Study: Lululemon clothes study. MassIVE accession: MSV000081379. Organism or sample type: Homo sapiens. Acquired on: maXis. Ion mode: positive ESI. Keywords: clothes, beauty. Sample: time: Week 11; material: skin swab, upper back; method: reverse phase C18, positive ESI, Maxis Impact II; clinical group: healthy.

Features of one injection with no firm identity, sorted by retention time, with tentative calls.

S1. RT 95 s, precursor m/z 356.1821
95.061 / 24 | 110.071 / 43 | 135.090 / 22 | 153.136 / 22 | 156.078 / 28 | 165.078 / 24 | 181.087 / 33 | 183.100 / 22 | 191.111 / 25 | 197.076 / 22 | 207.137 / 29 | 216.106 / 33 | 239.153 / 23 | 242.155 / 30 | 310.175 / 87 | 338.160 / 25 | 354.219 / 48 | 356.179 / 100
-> Precursor loses CH2O2 to 310.175. Small ions: 95.061 C5H7N2+. No formula scored well. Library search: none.

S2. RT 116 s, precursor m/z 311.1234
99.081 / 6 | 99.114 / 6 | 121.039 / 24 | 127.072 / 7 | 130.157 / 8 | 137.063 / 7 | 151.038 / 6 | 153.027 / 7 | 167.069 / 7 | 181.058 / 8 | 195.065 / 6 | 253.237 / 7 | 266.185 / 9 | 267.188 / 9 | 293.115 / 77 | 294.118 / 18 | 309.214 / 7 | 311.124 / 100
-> Precursor loses H2O to 293.115. Formula candidates: C14H19N2O6+, score 0.68. Top candidate: [M+H]+ of C14H18N2O6. Assuming C14H19N2O6+: assigned ions: 293.115 C14H17N2O5+, 195.065 C10H11O4+, 167.069 C9H11O3+, 151.038 C8H7O3+, 121.039 C6H5N2O+, 99.081 C6H11O+. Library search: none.

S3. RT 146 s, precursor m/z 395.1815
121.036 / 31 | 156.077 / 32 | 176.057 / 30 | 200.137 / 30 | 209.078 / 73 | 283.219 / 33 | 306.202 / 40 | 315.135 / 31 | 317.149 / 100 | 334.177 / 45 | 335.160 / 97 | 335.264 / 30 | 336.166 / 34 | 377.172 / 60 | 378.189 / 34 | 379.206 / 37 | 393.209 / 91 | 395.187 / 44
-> Precursor loses H2O to 377.172, C2H4O2 to 335.160. No formula scored well. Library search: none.

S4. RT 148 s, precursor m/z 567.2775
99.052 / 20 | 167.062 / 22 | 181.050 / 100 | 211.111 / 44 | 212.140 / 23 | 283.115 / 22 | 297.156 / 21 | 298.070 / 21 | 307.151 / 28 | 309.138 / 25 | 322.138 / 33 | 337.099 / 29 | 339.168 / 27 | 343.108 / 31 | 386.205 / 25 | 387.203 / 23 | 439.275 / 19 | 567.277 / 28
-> No formula scored well. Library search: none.

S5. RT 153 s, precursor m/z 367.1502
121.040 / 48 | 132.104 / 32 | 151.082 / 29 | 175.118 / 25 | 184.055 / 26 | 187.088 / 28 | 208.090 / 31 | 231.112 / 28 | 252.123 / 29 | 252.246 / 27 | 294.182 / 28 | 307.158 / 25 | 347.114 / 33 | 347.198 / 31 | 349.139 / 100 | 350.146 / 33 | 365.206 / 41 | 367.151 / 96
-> Precursor loses H2O to 349.139, C6H12O6 to 187.088. No formula scored well. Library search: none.

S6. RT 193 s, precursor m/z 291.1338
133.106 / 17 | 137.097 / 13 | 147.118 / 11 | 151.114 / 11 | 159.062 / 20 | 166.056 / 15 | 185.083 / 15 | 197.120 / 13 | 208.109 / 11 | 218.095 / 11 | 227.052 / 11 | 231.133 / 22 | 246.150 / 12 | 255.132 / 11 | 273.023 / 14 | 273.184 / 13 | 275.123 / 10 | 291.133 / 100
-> Ion formula probably C15H19N2O4+. This ion alone may not settle the call.

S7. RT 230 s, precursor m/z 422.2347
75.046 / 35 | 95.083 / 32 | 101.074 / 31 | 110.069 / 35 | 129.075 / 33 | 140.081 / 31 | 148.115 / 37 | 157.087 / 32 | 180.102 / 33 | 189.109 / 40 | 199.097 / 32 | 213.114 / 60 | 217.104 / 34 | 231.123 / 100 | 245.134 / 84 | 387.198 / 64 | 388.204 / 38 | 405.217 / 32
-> Precursor loses H2O + NH3 to 387.198. Small ions: 75.046 C3H7O2+. No formula scored well. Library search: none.

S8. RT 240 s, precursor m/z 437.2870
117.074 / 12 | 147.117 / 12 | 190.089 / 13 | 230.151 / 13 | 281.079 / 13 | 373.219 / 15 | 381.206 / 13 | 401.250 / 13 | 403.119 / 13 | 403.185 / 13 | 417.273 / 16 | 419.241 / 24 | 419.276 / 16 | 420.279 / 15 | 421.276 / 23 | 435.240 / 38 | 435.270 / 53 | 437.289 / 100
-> Precursor loses H2O to 419.276. No formula scored well. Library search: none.

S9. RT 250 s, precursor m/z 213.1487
91.054 / 38 C7H7+ | 93.072 / 22 | 94.076 / 21 | 95.077 / 25 | 97.068 / 28 | 106.036 / 24 | 107.087 / 21 C8H11+ | 117.076 / 20 | 120.046 / 21 | 135.117 / 25 C10H15+ loss of C2H6O3 | 149.134 / 100 C11H17+ loss of CH2O2 + H2O | 157.102 / 24 | 167.143 / 22 C11H19O+ loss of CH2O2 | 177.125 / 25 C12H17O+ loss of 2 H2O | 194.107 / 25 | 195.137 / 88 C12H19O2+ loss of H2O | 196.142 / 42 | 213.151 / 44 precursor
-> Ion C12H21O3+, likely [M+H]+ of C12H20O3; structure open.

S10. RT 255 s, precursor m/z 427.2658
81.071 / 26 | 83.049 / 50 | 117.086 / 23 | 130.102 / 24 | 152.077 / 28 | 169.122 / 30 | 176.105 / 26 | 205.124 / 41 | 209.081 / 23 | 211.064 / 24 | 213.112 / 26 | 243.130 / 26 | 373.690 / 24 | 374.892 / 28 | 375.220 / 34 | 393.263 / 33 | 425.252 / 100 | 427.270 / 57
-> Small ions: 81.071 C6H9+. No formula scored well. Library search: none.

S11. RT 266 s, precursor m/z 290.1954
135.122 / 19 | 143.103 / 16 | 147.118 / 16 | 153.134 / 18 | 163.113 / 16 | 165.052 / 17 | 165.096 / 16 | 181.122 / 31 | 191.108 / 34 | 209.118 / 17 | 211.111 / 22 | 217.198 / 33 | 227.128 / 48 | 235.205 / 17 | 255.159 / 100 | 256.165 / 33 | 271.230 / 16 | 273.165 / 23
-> Ion formula probably C14H28NO5+.

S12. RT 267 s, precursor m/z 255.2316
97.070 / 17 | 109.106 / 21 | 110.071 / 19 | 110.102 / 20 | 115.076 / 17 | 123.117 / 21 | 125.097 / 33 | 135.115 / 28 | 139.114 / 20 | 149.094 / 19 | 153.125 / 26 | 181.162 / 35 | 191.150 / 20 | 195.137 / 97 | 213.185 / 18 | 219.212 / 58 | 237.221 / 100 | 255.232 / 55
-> The ion is C16H31O2+. Some main peaks are unassigned, so the spectrum may be mixed.

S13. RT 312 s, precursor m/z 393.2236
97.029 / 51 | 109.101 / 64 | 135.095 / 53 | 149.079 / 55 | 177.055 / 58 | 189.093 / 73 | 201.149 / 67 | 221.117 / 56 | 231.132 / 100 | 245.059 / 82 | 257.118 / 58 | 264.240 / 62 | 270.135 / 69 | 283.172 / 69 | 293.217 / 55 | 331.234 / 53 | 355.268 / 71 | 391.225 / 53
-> Ion formula probably C22H33O6+. This ion alone may not settle the call. Some main peaks are unassigned, so the spectrum may be mixed.

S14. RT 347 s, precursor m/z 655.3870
91.039 / 9 C3H7O3+ | 159.142 / 12 | 163.062 / 34 C6H11O5+ | 175.155 / 11 | 189.094 / 10 | 213.159 / 9 | 239.174 / 10 | 239.237 / 24 C16H31O+ | 240.242 / 13 | 259.169 / 9 C17H23O2+ | 313.271 / 45 C19H37O3+ | 326.119 / 15 | 331.284 / 100 C19H39O4+ | 332.282 / 34 | 339.175 / 11 C25H23O+ | 390.219 / 10 | 651.919 / 12 | 652.367 / 12
-> Ion formula probably C31H59O14+.

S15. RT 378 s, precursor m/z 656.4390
83.050 / 38 C5H7O+ | 87.045 / 53 C4H7O2+ | 89.060 / 40 C4H9O2+ | 117.089 / 43 | 121.064 / 39 | 133.085 / 88 C6H13O3+ | 176.158 / 38 | 177.113 / 93 C8H17O4+ | 213.127 / 46 | 221.138 / 46 C10H21O5+ | 295.149 / 41 | 307.207 / 45 | 407.201 / 75 | 496.252 / 38 | 641.451 / 48 | 653.398 / 100 | 654.401 / 56 | 656.440 / 89 precursor
-> Ion formula probably C33H63NNaO10+. This ion alone may not settle the call.

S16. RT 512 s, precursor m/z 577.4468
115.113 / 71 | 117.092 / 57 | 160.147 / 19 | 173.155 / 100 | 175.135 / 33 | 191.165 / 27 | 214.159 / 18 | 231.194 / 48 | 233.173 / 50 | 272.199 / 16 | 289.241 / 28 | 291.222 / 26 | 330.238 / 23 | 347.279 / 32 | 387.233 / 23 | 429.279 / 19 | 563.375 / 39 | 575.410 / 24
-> Formula candidates: C35H61O6+, score 0.36. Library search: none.
